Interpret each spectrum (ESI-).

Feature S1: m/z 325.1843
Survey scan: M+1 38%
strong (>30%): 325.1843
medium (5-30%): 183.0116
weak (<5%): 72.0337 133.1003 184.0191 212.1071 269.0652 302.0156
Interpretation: The ion is C18H29O3S-. A better scan would help confirm this. Elutes at 0.8 min. CE 35.

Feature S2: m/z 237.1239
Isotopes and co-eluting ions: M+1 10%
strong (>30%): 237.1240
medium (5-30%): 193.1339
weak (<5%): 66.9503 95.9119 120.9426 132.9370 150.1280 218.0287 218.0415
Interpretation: The ion is C12H17N2O3-. A better scan would help confirm this. Elutes at 0.9 min. CE 35.

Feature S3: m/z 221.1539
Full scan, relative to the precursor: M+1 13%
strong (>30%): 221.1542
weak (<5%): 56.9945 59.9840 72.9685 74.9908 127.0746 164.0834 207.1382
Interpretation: Ion formula probably C14H21O2-. A better scan would help confirm this. Elutes at 0.9 min. CE 35.

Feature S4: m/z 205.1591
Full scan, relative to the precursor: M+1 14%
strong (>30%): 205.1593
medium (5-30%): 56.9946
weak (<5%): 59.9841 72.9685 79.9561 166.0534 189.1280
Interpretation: Ion formula probably C14H21O-. May be an in-source fragment. Elutes at 0.9 min. CE 35.

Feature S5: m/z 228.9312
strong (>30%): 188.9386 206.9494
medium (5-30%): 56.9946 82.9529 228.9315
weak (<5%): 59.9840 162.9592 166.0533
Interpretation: Likely inorganic or metal-containing ion. Estimated probability 0.80. Elutes at 0.9 min. CE 35.

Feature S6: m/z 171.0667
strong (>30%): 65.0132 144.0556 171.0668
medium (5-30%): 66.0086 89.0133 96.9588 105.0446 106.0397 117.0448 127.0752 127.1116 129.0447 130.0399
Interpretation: Ion formula probably C9H7N4-. May be an in-source fragment. The spectrum may be mixed. Elutes at 1.0 min. CE 35.

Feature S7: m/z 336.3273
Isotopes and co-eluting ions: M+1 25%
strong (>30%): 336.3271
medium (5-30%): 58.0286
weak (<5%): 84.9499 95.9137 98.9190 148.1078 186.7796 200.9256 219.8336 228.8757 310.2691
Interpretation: Ion formula probably C22H42NO-. A better scan would help confirm this. Elutes at 1.0 min. CE 35.

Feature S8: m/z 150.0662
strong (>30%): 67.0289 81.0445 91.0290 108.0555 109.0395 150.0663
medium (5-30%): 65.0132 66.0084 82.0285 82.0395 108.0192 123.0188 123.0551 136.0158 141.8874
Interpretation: Mass differences fit HCN to 123.0551, C2H2O to 108.0555. Elutes at 1.0 min. CE 35.

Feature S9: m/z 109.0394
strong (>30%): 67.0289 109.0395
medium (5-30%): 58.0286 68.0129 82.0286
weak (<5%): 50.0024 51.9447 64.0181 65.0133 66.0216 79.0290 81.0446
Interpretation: Mass differences fit HCN to 82.0286, C2H2O to 67.0289. Elutes at 1.0 min. CE 35.

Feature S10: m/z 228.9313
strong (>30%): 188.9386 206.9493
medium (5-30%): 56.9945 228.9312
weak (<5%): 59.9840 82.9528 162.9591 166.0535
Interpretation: Likely inorganic or metal-containing ion. Estimated probability 0.80. Elutes at 1.2 min. CE 35.

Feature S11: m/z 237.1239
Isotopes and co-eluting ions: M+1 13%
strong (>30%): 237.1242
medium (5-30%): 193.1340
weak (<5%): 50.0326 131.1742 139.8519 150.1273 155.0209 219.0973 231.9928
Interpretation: The ion is C12H17N2O3-. A better scan would help confirm this. Elutes at 1.2 min. CE 35.

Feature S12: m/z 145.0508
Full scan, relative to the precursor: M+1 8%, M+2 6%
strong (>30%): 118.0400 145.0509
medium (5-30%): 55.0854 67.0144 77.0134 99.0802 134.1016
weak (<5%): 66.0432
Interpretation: Ion formula probably C6H9O4-. A better scan would help confirm this. Much of the strong signal is not assigned to this ion. Elutes at 1.2 min. CE 35.

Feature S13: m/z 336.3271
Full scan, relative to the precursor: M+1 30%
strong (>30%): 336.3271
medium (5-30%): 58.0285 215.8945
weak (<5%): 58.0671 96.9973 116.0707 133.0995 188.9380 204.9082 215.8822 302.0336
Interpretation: Ion formula probably C22H42NO-. A better scan would help confirm this. Elutes at 1.3 min. CE 35.

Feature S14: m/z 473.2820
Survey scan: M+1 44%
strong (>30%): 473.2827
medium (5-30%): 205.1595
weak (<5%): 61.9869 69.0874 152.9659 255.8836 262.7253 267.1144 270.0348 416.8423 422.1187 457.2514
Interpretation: The ion is C28H42O4P-. A better scan would help confirm this. Estimated probability 0.96. Elutes at 1.3 min. CE 35.
Fragment ions: 205.1595 = C14H21O-; 457.2514 = C27H38O4P-; 473.2827 = precursor

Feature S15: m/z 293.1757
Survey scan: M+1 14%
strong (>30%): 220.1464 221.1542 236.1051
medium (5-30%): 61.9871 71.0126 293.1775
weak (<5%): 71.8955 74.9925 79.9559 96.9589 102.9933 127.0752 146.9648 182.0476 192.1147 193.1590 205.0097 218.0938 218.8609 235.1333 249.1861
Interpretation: The ion is C17H25O4-. A better scan would help confirm this. Elutes at 1.3 min. CE 35.

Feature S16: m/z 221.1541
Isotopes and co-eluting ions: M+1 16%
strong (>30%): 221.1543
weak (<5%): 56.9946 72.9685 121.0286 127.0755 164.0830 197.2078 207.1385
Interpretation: Ion formula probably C14H21O2-. A better scan would help confirm this. Elutes at 1.3 min. CE 35.

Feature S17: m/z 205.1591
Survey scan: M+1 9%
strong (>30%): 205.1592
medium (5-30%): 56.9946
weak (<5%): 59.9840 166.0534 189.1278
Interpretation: Ion formula probably C14H21O-. May be an in-source fragment. Elutes at 1.4 min. CE 35.

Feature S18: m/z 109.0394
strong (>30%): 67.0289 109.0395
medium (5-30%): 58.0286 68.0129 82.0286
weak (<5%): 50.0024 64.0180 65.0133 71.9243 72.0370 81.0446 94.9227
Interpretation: Mass differences fit HCN to 82.0286, C2H2O to 67.0289. Elutes at 1.4 min. CE 35.

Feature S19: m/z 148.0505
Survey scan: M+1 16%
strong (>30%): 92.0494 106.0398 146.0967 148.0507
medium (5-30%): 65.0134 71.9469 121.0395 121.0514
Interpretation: Mass differences fit HCN to 121.0395, C2H2O to 106.0398. Elutes at 1.5 min. CE 35.

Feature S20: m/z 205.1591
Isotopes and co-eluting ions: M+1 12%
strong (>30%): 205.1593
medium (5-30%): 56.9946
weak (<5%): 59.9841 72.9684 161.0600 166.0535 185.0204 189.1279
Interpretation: Ion formula probably C14H21O-. May be an in-source fragment. Elutes at 1.6 min. CE 35.

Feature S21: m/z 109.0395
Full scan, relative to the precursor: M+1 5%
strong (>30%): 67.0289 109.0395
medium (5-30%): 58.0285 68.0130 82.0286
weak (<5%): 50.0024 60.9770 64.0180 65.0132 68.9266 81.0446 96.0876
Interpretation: Mass differences fit HCN to 82.0286, C2H2O to 67.0289. Elutes at 1.6 min. CE 35.

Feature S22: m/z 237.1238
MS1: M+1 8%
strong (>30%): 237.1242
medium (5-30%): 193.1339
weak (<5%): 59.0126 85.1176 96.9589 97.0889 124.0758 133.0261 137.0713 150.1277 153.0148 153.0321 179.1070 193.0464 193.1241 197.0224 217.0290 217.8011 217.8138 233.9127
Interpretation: The ion is C12H17N2O3-. A better scan would help confirm this. Elutes at 1.6 min. CE 35.

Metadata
Instrument: Q Exactive
Study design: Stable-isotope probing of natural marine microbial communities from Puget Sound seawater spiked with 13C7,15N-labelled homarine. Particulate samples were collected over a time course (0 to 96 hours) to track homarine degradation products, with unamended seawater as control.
Method: HILIC negative mode DDA
Dose: 90 nM
Setting: Puget Sound seawater, 8 m depth, summer
Latitude and longitude as deposited: 48.15 N, 123.01 W
Time: 12 hours
Material: marine particulate matter on filter
Treatment: 13C7,15N-labelled homarine
Title: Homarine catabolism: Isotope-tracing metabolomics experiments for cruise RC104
